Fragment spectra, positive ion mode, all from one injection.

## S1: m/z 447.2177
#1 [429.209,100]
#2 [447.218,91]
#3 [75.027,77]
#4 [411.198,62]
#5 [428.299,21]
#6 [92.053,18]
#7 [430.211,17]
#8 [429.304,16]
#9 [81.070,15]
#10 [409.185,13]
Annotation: Best ion formula, uncertain: C28H31O5+. Possibly formed in the source. Retention 5.1 min.

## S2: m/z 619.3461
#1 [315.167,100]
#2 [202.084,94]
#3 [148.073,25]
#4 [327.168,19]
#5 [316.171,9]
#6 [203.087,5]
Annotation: Likely Stercobilinogen, CCC1C(=O)NC(Cc2[nH]c(Cc3[nH]c(CC4NC(=O)C(C)C4CC)c(C)c3CCC(=O)O)c(CCC(=O)O)c2C)C1C (C33H48N4O6, [M+Na]+). Retention 5.1 min.
Candidates for C33H48N4O6 [M+Na]+, with the chance of each: Stercobilinogen, CCC1C(=O)NC(Cc2[nH]c(Cc3[nH]c(CC4NC(=O)C(C)C4CC)c(C)c3CCC(=O)O)c(CCC(=O)O)c2C)C1C, p=0.77; none of these, p=0.23
Assigned peaks: 327.168: C17H24N2NaO3+; 202.084: C10H13NNaO2+; 148.073: C7H11NNaO+

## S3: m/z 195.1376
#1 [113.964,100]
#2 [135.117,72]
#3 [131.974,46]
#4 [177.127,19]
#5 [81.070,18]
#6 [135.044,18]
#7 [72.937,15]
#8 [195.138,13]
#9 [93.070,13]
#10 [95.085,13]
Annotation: Likely formula C12H18O2 ([M+H]+, ion C12H19O2+). Retention 5.2 min.

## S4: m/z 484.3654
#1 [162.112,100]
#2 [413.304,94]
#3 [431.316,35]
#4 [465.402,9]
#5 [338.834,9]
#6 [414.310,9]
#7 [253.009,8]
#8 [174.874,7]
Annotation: Best ion formula, uncertain: C27H50NO6+. Likely class: Steroids and steroid derivatives. Retention 5.2 min.
Assigned peaks: 431.316: C27H43O4+ loss of 2 H2O + NH3; 413.304: C27H41O3+ loss of H9NO3; 162.112: C7H16NO3+

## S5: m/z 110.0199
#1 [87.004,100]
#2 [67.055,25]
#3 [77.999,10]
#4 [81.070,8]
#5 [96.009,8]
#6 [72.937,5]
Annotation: No formula scored well. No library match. Retention 5.2 min.

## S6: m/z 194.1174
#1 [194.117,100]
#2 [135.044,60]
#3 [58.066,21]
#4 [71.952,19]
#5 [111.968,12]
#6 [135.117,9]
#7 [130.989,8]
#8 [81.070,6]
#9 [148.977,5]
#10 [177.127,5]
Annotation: Likely formula C11H16NO2 ([M]+, ion C11H16NO2+). Retention 5.3 min.
Candidates for C11H16NO2 [M]+, with the chance of each: (4-carboxyphenyl)methyl-trimethylazanium, C[N+](C)(C)Cc1ccc(C(=O)O)cc1, p=0.48; (3-carboxyphenyl)methyl-trimethylazanium, C[N+](C)(C)Cc1cccc(C(=O)O)c1, p=0.03; none of these, p=0.49
Assigned peaks: 194.117: C11H16NO2+ (precursor); 135.117: C10H15+ loss of CHNO2; 135.044: C8H7O2+ loss of C3H9N; 81.070: C6H9+; 58.066: C3H8N+

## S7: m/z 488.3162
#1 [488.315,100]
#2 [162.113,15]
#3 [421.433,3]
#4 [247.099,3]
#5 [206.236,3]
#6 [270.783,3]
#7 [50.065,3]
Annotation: Best ion formula, uncertain: C27H47NNaO3S+. This ion alone may not settle the call. Retention 5.5 min.

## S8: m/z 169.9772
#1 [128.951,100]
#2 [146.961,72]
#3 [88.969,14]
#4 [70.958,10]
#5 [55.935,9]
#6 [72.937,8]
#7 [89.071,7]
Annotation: Reads as inorganic or metal-containing ion. Retention 5.5 min.

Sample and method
Organism or sample type: Rattus norvegicus
MS platform: Q Exactive
Method: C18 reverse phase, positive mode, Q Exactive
Setting: site MI
Extract: 50% MeOH
Material: cecum
Data set: CMI - SEED - Cecum Metabolomics
